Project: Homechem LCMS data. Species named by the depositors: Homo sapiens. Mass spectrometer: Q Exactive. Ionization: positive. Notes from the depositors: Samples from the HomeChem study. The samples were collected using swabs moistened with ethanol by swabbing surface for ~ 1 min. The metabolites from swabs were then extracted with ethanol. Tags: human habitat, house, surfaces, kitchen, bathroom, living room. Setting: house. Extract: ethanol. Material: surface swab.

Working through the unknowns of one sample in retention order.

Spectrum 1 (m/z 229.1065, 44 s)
strong (>30%): 167.0704 [C9H11O3+] 229.1050 [precursor]
medium (5-30%): 86.0965 109.0647 [C7H9O+] 116.0708 169.0859 [C9H13O3+] 193.0865 [C11H13O3+] 211.0954 219.0544
weak (<5%): 99.0443 [C5H7O2+] 149.0603 [C9H9O2+] 183.1012 [C10H15O3+]
Interpretation: Likely formula C11H16O5 ([M+H]+, ion C11H17O5+). This scan alone may not settle the call. (p = 0.73).
Chance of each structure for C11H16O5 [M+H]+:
3-(4-hydroxy-3,5-dimethoxyphenyl)propane-1,2-diol, COc1cc(CC(O)CO)cc(OC)c1O 32%
chlamydospordiol, COc1cc(=O)oc(C(C)C(C)O)c1CO 3%
something else 65%

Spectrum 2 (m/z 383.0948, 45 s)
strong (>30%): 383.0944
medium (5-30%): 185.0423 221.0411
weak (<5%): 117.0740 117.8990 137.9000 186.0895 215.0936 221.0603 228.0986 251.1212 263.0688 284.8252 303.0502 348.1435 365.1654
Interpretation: The ion is C15H20NaO10+. This scan alone may not settle the call.

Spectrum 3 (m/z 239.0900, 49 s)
strong (>30%): 89.0598 [C4H9O2+] 239.0892 [precursor]
medium (5-30%): 133.0860 [C6H13O3+]
weak (<5%): 87.0444 [C4H7O2+] 93.0700 [C7H9+] 95.0492 [C6H7O+] 97.0647 [C6H9O+] 99.0444 [C5H7O2+] 109.0648 [C7H9O+] 111.0804 [C7H11O+] 119.0858 [C9H11+] 121.0648 [C8H9O+] 123.0807 125.0596 [C7H9O2+] 135.0808 136.0390 137.0959 [C9H13O+] 149.0962 175.0890 179.1057 221.0791 [C10H14NaO4+] 221.1172
Interpretation: Likely formula C10H16O5 ([M+Na]+, ion C10H16NaO5+). (p = 0.88)

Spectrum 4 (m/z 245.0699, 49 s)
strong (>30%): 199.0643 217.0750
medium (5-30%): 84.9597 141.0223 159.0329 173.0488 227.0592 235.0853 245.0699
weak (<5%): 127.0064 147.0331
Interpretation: Likely metal adduct ion. (p = 0.85)

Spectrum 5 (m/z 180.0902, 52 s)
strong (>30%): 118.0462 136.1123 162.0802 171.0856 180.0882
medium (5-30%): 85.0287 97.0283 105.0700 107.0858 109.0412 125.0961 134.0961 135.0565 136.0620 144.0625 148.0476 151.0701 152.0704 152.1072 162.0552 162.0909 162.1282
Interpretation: Losses from the precursor: H2O to 162.0802. Small ions: 136.0620 C5H6N5+, 134.0961 C9H12N+, 107.0858 C8H11+, 105.0700 C8H9+. Formula: undetermined. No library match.

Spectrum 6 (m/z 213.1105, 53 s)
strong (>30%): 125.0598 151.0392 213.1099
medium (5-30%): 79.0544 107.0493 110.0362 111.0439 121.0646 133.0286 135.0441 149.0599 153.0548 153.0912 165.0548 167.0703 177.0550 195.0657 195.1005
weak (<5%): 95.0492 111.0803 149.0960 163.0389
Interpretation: Best ion formula, uncertain: C9H18NaO4+. This scan alone may not settle the call.

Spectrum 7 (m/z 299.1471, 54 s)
strong (>30%): 299.1461 [precursor]
medium (5-30%): 241.1045 [C10H18NaO5+] 281.1352 [C13H22NaO5+]
weak (<5%): 109.0655 [C7H9O+] 120.9904 152.8205 251.1264 [C12H20NaO4+] 281.1048 281.1881 294.0609
Interpretation: Best ion formula, uncertain: C13H24NaO6+. (p = 0.56)

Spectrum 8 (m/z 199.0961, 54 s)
strong (>30%): 95.0493 [C6H7O+] 140.0469 [C7H8O3+•]
medium (5-30%): 109.0650 [C7H9O+] 123.0442 [C7H7O2+] 135.0806 139.0754 [C8H11O2+] 153.0912 [C9H13O2+] 155.0704 [C8H11O3+] 173.0488 181.0498 199.0949 [precursor]
weak (<5%): 125.0232 [C6H5O3+]
Interpretation: Best ion formula, uncertain: C10H15O4+. This scan alone may not settle the call. (p = 0.54)

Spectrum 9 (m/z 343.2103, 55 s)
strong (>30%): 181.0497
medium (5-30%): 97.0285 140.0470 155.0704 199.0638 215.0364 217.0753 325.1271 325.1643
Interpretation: Best ion formula, uncertain: C16H32NaO6+. This scan alone may not settle the call.

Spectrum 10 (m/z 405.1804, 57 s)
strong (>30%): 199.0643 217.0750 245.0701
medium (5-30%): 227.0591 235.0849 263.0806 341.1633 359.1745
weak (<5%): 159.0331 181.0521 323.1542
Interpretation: Ranked ion formulas (unconfirmed): C16H29N4O6S+, score 0.17. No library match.

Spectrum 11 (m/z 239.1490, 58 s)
strong (>30%): 89.0599 [C4H9O2+] 133.0861 [C6H13O3+]
medium (5-30%): 95.0493 [C6H7O+] 99.0442 [C5H7O2+] 109.0650 [C7H9O+] 111.0807 [C7H11O+] 123.0808 135.0801 149.0965 [C10H13O+] 175.0750 179.0702 193.0867 209.1173 221.0800 221.1168 239.1492 [precursor]
weak (<5%): 93.0702 [C7H9+] 121.0650 [C8H9O+] 125.0595 [C7H9O2+] 177.1126 [C8H17O4+] 179.1063 193.1215
Interpretation: [M+H]+ of C10H22O6; a weak lead is pentaethylene glycol, OCCOCCOCCOCCOCCO or something close to it. (p = 0.60).
Chance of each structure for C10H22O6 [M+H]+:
pentaethylene glycol, OCCOCCOCCOCCOCCO 43%
2-[2-[1-[2-(2-hydroxyethoxy)ethoxy]ethoxy]ethoxy]ethanol, CC(OCCOCCO)OCCOCCO 3%
something else 54%

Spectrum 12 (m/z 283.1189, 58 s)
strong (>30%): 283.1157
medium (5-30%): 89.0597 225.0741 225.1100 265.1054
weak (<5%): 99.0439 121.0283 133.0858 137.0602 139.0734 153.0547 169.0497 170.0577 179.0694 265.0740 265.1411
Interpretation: Small ions: 153.0547 C8H9O3+, 137.0602 C8H9O2+, 89.0597 C4H9O2+. Commonly read as 89.0597 (polyethylene glycol unit), though other structures fit. Formula: undetermined. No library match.

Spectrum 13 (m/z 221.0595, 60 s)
strong (>30%): 186.0902 [C10H10N4+•] 221.0592 [precursor]
medium (5-30%): 108.0683 185.0822 [C10H9N4+] 205.0611
weak (<5%): 179.0701 206.0691
Interpretation: Likely formula C10H9ClN4 ([M+H]+, ion C10H10ClN4+). This scan alone may not settle the call. (p = 0.91).
Chance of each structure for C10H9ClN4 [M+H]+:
4-N-(6-chloropyridazin-3-yl)benzene-1,4-diamine, Nc1ccc(Nc2ccc(Cl)nn2)cc1 26%
4-N-(5-chloropyrimidin-2-yl)benzene-1,4-diamine, Nc1ccc(Nc2ncc(Cl)cn2)cc1 4%
Nc1ccc(Nc2nccc(Cl)n2)cc1 (in silico) 3%
something else 67%

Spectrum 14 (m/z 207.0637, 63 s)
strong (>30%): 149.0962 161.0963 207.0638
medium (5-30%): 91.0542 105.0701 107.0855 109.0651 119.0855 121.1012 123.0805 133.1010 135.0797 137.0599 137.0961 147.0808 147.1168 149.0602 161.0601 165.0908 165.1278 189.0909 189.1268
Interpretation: Small ions: 119.0855 C9H11+, 109.0651 C7H9O+, 107.0855 C8H11+, 105.0701 C8H9+, 91.0542 C7H7+. Formula: undetermined. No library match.

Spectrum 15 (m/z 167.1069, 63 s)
strong (>30%): 81.0701 [C6H9+] 107.0856 [C8H11+] 109.0649 [C7H9O+] 121.0649 [C8H9O+] 121.1012 125.0598 [C7H9O2+] 125.0962 149.0599 149.0962 [C10H13O+] 167.1067 [precursor]
medium (5-30%): 79.0545 [C6H7+] 84.9599 91.0543 [C7H7+] 93.0700 [C7H9+] 97.0649 [C6H9O+] 97.1013 [C7H13+] 108.0445 123.0805 131.0855 [C10H11+] 139.0390 139.0755 [C8H11O2+] 150.0916
Interpretation: Likely formula C10H14O2 ([M+H]+, ion C10H15O2+). (p = 0.84)

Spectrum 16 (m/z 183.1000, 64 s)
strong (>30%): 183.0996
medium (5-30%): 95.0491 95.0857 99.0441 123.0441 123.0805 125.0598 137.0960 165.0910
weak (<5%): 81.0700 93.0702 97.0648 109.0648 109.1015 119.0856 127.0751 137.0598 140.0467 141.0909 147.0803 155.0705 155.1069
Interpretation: Small ions: 155.1069 C9H15O2+, 155.0705 C8H11O3+, 125.0598 C7H9O2+, 123.0441 C7H7O2+, 119.0856 C9H11+, 109.1015 C8H13+, 109.0648 C7H9O+, 99.0441 C5H7O2+, 97.0648 C6H9O+, 95.0857 C7H11+, 95.0491 C6H7O+, 93.0702 C7H9+, 81.0700 C6H9+. Formula: undetermined. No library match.

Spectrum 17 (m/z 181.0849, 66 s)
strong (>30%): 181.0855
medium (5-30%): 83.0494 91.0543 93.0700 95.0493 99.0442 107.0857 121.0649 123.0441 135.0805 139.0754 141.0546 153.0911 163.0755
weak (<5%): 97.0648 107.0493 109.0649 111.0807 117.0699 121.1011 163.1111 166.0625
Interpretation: Losses from the precursor: C2H2O to 139.0754. Small ions: 141.0546 C7H9O3+, 123.0441 C7H7O2+, 121.0649 C8H9O+, 117.0699 C9H9+, 111.0807 C7H11O+, 109.0649 C7H9O+, 107.0857 C8H11+, 107.0493 C7H7O+, 99.0442 C5H7O2+, 97.0648 C6H9O+, 95.0493 C6H7O+, 93.0700 C7H9+, 91.0543 C7H7+, 83.0494 C5H7O+. Commonly read as 91.0543 (benzyl or tropylium), though other structures fit. Formula: undetermined. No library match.

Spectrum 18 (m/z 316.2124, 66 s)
strong (>30%): 216.1234 [C10H18NO4+] 316.2124 [precursor]
medium (5-30%): 84.0813 [C5H10N+] 85.0652 [C5H9O+] 99.0442 [C5H7O2+] 115.0389 [C5H7O3+] 159.0653 [C7H11O4+] 176.0918 [C7H14NO4+]
weak (<5%): 102.0915 [C5H12NO+] 123.1167 [C9H15+]
Interpretation: Tentatively COC(=O)CCC(=O)OCCN1C(C)(C)CC(O)CC1(C)C (C16H29NO5, [M+H]+). (p = 0.66).
Chance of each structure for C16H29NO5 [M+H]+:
COC(=O)CCC(=O)OCCN1C(C)(C)CC(O)CC1(C)C 66%
C=C(CC(=O)OC)OOCCN1C(C)(C)CC(O)CC1(C)C 6%
COC(=O)CCC(=O)OCCN1C(C)(C)CCC(O)C1(C)C 3%
something else 25%

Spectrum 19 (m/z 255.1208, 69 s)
strong (>30%): 255.1204 [precursor]
medium (5-30%): 219.1497 223.0940 [C10H16NaO4+] 237.1099 [C11H18NaO4+] 237.1608
weak (<5%): 91.0540 [C7H7+] 93.0705 [C7H9+] 95.0492 [C6H7O+] 109.0655 [C7H9O+] 117.0377 129.0397
Interpretation: Best ion formula, uncertain: C11H20NaO5+. (p = 0.71)

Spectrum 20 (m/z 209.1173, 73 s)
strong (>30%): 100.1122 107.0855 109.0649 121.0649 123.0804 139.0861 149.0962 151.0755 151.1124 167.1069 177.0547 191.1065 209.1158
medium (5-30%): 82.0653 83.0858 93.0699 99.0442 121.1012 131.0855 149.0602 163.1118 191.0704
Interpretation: Losses from the precursor: H2O to 191.1065, C2H2O to 167.1069, CH2O2 to 163.1118, C2H4O2 to 149.0962. Small ions: 163.1118 C11H15O+, 151.1124 C10H15O+, 149.0962 C10H13O+, 131.0855 C10H11+, 121.0649 C8H9O+, 109.0649 C7H9O+, 107.0855 C8H11+, 100.1122 C6H14N+, 99.0442 C5H7O2+, 93.0699 C7H9+, 83.0858 C6H11+. Formula: undetermined. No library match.

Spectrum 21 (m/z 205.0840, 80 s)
strong (>30%): 147.0419 [C7H8NaO2+] 205.0838 [precursor]
medium (5-30%): 145.0650 [C10H9O+] 145.1015 159.0808 163.1118 177.0910 187.1121
weak (<5%): 91.0540 [C7H7+] 107.0852 [C8H11+] 117.0702 [C9H9+] 121.0651 [C8H9O+] 131.0855 [C10H11+] 135.0800 147.0800 [C10H11O+] 159.1171 161.0961 163.0753 [C10H11O2+]
Interpretation: Best ion formula, uncertain: C10H14NaO3+. (p = 0.73).
Chance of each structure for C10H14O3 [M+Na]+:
2,2,6-trimethyl-7,7a-dihydro-3aH-1,3-benzodioxol-4-one, CC1=CC(=O)C2OC(C)(C)OC2C1 9%
2,2-dimethyl-4,4a,8,8a-tetrahydro-1,3-benzodioxin-5-one, CC1(C)OCC2C(=O)C=CCC2O1 7%
5-[(4S)-2,2-dimethyl-1,3-dioxolan-4-yl]penta-2,4-dienal, CC1(C)OCC(C=CC=CC=O)O1 6%
2,2,3a-trimethyl-4,7a-dihydro-1,3-benzodioxol-5-one, CC1(C)OC2C=CC(=O)CC2(C)O1 4%
2,2,7a-trimethyl-3a,4-dihydro-1,3-benzodioxol-5-one, CC1(C)OC2CC(=O)C=CC2(C)O1 3%
something else 71%

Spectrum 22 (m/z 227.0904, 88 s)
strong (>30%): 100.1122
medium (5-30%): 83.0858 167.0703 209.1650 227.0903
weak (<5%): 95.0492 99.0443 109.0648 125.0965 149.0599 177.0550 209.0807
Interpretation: Small ions: 83.0858 C6H11+. Formula: undetermined. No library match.
